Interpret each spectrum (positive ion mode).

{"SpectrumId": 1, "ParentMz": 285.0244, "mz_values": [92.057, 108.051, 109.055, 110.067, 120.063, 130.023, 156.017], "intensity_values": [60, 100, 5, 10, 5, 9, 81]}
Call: Ion formula probably C10H10ClN4O2S+. A better scan would help confirm this. Some main peaks are unassigned, so the spectrum may be mixed. It comes off at 204 s.

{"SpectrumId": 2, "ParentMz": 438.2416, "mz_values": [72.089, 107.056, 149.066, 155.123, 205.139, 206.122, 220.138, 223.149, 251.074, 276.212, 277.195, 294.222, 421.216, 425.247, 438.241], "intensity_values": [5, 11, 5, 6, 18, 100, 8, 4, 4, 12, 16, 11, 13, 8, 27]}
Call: The ion is C25H32N3O4+. A better scan would help confirm this. Some main peaks are unassigned, so the spectrum may be mixed. It comes off at 202 s.

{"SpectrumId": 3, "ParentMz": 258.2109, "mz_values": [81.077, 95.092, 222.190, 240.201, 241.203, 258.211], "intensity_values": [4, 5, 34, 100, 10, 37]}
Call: Losses from the precursor: H2O to 240.201, 2 H2O to 222.190. No formula scored well. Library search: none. It comes off at 196 s.

{"SpectrumId": 4, "ParentMz": 495.2990, "mz_values": [84.088, 100.083, 112.118, 129.145, 155.124, 171.154, 213.096, 225.095, 229.206, 253.090, 271.102, 324.162, 350.178, 421.215, 422.218, 452.257, 453.261, 466.273, 467.276, 478.273, 479.275, 495.299], "intensity_values": [2, 4, 9, 5, 11, 2, 2, 9, 3, 4, 3, 2, 5, 11, 3, 9, 3, 27, 10, 13, 5, 100], "label": ["", "", "", "", "", "", "", "", "", "", "", "C20H22NO3+", "C22H24NO3+", "C25H29N2O4+ (loss of C3H10N2)", "", "C26H34N3O4+ (loss of C2H5N)", "", "C27H36N3O4+ (loss of CH3N)", "", "C28H36N3O4+ (loss of NH3)", "", "C28H39N4O4+ (precursor)"]}
Call: Likely formula C28H38N4O4 ([M+H]+, ion C28H39N4O4+). Likely class: Macrolactams. It comes off at 192 s.
Candidates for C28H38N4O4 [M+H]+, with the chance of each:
  O=C1CC2NCCCNCCCCN(CCCN1)C(=O)CCc1ccc(O)c(c1)Oc1ccc2cc1 (in silico): 17%
  not listed: 83%

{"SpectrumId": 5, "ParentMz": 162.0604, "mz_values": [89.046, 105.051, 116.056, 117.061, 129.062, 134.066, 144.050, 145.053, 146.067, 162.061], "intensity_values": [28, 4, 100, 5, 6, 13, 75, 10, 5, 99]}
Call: Ion formula probably C6H12NO2S+. A better scan would help confirm this. It comes off at 186 s.

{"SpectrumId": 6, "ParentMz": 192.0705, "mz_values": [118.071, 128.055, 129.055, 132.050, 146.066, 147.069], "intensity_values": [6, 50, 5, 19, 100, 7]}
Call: Losses from the precursor: CH2O2 to 146.066, C2H4O2 to 132.050, CH2O2 + H2O to 128.055. No formula scored well. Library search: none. It comes off at 183 s.

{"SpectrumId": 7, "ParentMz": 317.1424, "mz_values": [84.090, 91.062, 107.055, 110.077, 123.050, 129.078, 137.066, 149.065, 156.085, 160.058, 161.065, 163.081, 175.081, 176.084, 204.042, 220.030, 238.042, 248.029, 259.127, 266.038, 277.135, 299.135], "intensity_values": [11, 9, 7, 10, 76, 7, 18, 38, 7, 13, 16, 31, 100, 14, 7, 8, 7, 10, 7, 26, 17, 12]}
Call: Ion formula probably C18H21O5+. A better scan would help confirm this. Some main peaks are unassigned, so the spectrum may be mixed. It comes off at 187 s.

{"SpectrumId": 8, "ParentMz": 393.1550, "mz_values": [84.089, 110.078, 120.087, 130.094, 136.057, 136.081, 146.066, 166.068, 175.079, 216.092, 217.097, 230.110, 240.091, 241.094, 241.145, 243.092, 246.101, 258.102, 268.091, 272.117, 300.113, 301.110], "intensity_values": [11, 7, 17, 13, 9, 14, 10, 9, 12, 100, 15, 15, 69, 15, 14, 10, 16, 9, 14, 8, 60, 12], "label": ["", "", "", "", "", "", "", "", "", "", "", "", "", "", "", "", "", "", "", "", "C14H14N5O3+ (loss of C2H7NO3)", ""]}
Call: [M+H]+ of C16H20N6O6; best candidate, uncertain: COC(=O)NC(C(=O)OC)C(O)Cc1c(C)nc2n(C)c3nc[nH]c3c(=O)n12. A better scan would help confirm this. It comes off at 188 s.
Candidates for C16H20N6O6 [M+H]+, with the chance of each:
  COC(=O)NC(C(=O)OC)C(O)Cc1c(C)nc2n(C)c3nc[nH]c3c(=O)n12: 58%
  not listed: 42%

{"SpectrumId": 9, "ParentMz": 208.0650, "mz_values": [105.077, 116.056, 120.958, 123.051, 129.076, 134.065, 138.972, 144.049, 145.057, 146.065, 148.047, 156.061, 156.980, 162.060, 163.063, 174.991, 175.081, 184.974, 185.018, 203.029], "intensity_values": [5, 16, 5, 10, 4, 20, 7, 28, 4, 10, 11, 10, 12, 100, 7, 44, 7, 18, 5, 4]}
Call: Likely calcium adduct ion: CaC7H15NO2Na+. It comes off at 187 s.

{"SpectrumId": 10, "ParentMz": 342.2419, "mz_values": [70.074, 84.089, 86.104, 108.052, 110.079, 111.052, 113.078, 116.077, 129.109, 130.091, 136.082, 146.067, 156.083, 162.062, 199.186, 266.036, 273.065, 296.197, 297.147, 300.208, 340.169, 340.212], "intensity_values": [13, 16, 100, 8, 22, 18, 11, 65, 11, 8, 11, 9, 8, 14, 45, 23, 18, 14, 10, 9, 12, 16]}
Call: Ion formula probably C17H32N3O4+. Some main peaks are unassigned, so the spectrum may be mixed. It comes off at 187 s.

{"SpectrumId": 11, "ParentMz": 222.0806, "mz_values": [107.056, 116.056, 134.067, 144.050, 148.044, 162.061, 163.064], "intensity_values": [11, 7, 11, 17, 6, 100, 6], "label": ["", "", "", "C6H10NOS+ (loss of C2H6O3)", "C5H10NO2S+ (loss of C3H6O2)", "C6H12NO2S+ (loss of C2H4O2)", ""]}
Call: Likely formula C8H15NO4S ([M+H]+, ion C8H16NO4S+). It comes off at 202 s.

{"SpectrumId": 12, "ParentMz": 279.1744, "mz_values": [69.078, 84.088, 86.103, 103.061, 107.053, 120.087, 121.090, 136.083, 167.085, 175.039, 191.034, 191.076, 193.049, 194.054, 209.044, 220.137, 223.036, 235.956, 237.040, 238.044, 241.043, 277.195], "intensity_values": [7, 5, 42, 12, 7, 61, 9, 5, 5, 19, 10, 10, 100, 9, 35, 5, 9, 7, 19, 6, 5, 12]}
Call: Ion formula probably C15H23N2O3+. A better scan would help confirm this. Some main peaks are unassigned, so the spectrum may be mixed. It comes off at 193 s.

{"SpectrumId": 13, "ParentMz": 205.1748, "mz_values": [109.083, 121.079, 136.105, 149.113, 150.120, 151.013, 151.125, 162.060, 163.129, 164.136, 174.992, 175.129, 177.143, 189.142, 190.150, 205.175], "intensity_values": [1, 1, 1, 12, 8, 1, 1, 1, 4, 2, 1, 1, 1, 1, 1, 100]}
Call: Losses from the precursor: C3H6 to 163.129, C4H8 to 149.113. No formula scored well. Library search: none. It comes off at 193 s.

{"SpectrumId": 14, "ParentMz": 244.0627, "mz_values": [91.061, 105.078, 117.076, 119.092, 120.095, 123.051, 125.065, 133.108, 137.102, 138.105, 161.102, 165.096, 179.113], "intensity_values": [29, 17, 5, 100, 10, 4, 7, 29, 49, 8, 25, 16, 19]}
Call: Ion formula probably C8H15NNaO4S+. This ion alone may not settle the call. Some main peaks are unassigned, so the spectrum may be mixed. It comes off at 201 s.

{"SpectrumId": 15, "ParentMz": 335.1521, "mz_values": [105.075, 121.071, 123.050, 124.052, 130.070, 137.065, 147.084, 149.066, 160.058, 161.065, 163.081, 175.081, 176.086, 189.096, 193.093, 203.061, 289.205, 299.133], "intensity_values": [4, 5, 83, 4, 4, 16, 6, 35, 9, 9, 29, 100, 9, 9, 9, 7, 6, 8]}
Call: Likely formula C18H22O6 ([M+H]+, ion C18H23O6+). Some main peaks are unassigned, so the spectrum may be mixed. It comes off at 188 s.

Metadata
Species: Mus musculus
Instrument: impact
Sample metadata: material: feces; time: day 7 post-infection; infection phase: post; treatment: Trypanosoma cruzi infection (CL+Luc); extract: 50% methanol; health: Chagas disease (infected); latitude and longitude as deposited: 32.84 N, 117.26 W; method: LC-MS C18 positive ESI, maXis Impact
Keywords: Chagas, fecal, Trypanosoma cruzi
MassIVE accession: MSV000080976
